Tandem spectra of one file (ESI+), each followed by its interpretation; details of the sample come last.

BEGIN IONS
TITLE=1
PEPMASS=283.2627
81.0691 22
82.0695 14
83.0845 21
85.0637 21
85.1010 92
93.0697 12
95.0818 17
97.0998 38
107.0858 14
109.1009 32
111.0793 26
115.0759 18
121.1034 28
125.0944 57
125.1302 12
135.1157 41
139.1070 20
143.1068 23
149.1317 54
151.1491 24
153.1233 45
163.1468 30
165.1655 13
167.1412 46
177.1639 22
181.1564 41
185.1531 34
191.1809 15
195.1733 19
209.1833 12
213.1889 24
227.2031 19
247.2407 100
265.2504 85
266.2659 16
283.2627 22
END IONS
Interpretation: C18H35O2+; most likely C18H34O2 as [M+H]+. No structure assigned. Class: Fatty Acyls. Estimated probability 0.81. RT 10.3 min.

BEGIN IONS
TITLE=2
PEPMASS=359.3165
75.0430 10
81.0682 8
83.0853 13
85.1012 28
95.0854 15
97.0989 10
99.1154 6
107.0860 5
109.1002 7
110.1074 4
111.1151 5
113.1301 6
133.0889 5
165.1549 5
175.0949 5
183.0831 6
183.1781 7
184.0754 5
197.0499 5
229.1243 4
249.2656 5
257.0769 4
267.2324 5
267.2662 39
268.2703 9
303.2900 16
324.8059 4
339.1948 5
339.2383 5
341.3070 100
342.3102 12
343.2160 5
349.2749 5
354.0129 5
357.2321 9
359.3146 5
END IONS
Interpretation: Peaks explained: 267.2662 C18H35O+, 95.0854 C7H11+, 85.1012 C6H13+, 83.0853 C6H11+. Ion formula C21H43O4+; adduct and structure open. RT 10.3 min.

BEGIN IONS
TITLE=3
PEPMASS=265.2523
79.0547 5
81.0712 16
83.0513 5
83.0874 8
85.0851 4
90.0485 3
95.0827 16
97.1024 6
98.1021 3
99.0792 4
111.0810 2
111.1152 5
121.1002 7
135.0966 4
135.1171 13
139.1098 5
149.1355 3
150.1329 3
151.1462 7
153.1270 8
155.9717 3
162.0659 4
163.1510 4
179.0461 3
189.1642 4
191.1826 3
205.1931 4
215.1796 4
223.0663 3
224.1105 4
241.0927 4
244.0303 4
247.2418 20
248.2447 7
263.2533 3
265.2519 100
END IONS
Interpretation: Fragment formulas: 247.2418 C18H31+, 153.1270 C10H17O+, 135.1171 C10H15+, 121.1002 C9H13+. C18H33O+; most likely C18H34O2 as [M+H-H2O]+. No structure assigned. RT 10.3 min.

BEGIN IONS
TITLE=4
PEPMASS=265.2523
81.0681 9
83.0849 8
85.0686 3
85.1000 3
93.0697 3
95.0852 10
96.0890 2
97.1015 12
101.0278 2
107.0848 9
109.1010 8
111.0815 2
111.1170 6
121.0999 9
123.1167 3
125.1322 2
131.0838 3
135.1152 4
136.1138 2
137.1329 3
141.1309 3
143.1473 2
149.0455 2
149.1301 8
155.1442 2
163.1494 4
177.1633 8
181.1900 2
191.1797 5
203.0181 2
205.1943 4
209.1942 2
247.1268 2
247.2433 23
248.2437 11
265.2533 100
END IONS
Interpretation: By mass alone: 121.0999 C9H13+, 109.1010 C8H13+, 107.0848 C8H11+, 95.0852 C7H11+, 83.0849 C6H11+. RT 10.3 min.

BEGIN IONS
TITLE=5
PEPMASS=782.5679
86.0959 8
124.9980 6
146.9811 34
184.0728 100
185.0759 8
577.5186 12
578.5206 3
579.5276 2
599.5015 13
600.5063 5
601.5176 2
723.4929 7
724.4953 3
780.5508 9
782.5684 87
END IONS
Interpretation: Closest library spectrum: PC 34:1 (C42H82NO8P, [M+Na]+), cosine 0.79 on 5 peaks; too weak to name it. By mass alone: 86.0959 C5H12N+. RT 10.3 min.

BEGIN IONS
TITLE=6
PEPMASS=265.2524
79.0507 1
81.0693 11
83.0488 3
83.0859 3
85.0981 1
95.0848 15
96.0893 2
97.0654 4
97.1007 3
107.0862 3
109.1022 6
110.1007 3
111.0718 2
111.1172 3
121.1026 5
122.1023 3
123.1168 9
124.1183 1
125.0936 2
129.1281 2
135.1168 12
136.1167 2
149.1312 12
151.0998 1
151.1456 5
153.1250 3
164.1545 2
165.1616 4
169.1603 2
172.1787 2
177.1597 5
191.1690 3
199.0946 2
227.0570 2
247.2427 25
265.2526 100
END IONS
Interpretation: C18H33O+; most likely C18H34O2 as [M+H-H2O]+. No structure assigned. A better scan would help confirm this. Estimated probability 0.87. RT 10.3 min.

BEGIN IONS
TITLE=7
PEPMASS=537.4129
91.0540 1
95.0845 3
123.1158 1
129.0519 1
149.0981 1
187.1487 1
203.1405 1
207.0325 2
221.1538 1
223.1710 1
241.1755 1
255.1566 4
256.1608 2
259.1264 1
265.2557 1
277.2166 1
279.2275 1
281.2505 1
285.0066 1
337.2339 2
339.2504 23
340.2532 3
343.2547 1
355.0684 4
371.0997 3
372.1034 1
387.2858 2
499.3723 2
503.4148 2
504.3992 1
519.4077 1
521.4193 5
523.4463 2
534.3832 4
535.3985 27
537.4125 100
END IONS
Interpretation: Ion formula probably C32H57O6+. A better scan would help confirm this. RT 10.3 min.

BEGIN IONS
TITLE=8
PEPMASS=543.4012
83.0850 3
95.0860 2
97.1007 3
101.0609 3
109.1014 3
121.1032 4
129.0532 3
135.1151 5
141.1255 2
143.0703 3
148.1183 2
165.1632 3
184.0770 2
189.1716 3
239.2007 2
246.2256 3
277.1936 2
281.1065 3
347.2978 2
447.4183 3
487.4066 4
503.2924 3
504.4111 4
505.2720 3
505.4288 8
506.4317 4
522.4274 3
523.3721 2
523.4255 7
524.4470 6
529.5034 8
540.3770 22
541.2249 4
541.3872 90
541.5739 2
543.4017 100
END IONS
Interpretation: Ion formula probably C32H56NaO5+. This ion alone may not settle the call. RT 10.3 min.

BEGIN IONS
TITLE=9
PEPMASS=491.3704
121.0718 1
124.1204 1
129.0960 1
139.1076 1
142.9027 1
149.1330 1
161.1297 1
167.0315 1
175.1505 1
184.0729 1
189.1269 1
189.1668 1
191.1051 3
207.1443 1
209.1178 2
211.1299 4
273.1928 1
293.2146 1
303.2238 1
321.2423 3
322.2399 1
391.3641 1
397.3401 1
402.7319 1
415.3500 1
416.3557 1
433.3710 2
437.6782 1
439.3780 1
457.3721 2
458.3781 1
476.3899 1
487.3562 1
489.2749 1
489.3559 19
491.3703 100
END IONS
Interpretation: Ion formula probably C30H51O5+. A better scan would help confirm this. RT 10.3 min.

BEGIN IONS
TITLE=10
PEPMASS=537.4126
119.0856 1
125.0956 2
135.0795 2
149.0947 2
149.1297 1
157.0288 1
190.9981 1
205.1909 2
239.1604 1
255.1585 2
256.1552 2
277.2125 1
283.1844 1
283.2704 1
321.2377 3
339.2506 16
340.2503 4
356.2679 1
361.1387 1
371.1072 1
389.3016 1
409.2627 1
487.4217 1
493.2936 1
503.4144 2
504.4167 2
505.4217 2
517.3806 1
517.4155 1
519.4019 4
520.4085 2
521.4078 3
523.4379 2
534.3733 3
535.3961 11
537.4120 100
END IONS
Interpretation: Ion formula probably C32H57O6+. A better scan would help confirm this. RT 10.3 min.

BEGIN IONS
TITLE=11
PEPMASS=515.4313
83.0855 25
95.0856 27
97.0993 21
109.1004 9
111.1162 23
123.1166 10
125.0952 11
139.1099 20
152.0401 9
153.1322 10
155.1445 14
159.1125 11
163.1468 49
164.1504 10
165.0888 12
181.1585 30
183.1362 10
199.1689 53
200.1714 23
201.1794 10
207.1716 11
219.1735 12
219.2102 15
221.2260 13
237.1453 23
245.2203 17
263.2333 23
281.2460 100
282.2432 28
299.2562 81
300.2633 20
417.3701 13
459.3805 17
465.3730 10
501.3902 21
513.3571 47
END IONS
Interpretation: C30H59O6+; most likely C30H58O6 as [M+H]+. No structure assigned. Class: Fatty Acyls. A better scan would help confirm this. Estimated probability 0.88. RT 10.3 min.

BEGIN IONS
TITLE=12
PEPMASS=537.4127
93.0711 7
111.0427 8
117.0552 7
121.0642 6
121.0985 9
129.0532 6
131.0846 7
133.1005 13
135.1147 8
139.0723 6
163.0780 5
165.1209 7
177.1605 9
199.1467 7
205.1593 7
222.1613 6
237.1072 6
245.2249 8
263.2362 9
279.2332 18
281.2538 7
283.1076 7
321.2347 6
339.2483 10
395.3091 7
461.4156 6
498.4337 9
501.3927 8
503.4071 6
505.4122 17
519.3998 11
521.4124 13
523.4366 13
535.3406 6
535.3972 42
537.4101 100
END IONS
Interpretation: Ion formula probably C32H57O6+. A better scan would help confirm this. RT 10.4 min.

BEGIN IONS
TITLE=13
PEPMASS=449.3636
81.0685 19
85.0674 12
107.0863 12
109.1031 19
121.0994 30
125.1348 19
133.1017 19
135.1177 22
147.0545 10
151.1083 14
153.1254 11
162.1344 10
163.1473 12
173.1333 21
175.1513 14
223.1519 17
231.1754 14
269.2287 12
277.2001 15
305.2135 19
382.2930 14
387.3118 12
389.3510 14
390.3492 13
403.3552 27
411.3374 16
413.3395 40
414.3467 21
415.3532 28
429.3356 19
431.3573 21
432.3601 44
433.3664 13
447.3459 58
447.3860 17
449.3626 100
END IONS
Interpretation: Ion formula C28H49O4+; adduct and structure open. A better scan would help confirm this. RT 10.4 min.

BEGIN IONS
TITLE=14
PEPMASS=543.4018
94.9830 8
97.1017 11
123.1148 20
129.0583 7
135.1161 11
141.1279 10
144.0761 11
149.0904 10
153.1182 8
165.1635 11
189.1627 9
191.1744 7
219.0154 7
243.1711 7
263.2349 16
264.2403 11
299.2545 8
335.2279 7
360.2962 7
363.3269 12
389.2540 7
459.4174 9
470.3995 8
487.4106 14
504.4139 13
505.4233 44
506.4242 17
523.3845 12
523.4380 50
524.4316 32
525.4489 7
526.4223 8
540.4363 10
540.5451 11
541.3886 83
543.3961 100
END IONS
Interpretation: By mass alone: 165.1635 C12H21+, 144.0761 C5H10N3O2+, 135.1161 C10H15+. RT 10.4 min.

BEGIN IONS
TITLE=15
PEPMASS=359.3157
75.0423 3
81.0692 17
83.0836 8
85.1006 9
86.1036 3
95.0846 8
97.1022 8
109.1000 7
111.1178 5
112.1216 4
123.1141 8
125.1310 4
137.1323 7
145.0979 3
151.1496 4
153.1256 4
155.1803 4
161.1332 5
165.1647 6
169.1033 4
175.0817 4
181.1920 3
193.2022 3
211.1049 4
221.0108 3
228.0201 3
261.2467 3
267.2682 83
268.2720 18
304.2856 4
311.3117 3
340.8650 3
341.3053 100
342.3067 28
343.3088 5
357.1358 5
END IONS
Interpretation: Ion formula C21H43O4+; adduct and structure open. A better scan would help confirm this. RT 10.4 min.

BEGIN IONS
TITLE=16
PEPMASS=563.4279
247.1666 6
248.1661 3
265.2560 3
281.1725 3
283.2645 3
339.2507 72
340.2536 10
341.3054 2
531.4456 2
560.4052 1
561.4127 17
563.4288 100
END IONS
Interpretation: C32H60NaO6+; most likely C32H60O6 as [M+Na]+. No structure assigned. Estimated probability 0.75. RT 10.4 min.

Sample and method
Sample origin: Homo sapiens
Mass spectrometer: maXis 4G
Preparation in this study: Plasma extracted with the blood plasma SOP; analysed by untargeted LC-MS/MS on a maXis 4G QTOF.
Material: blood plasma
Clinical group: liver cirrhosis
Data set: Nobel twin study blood plasma
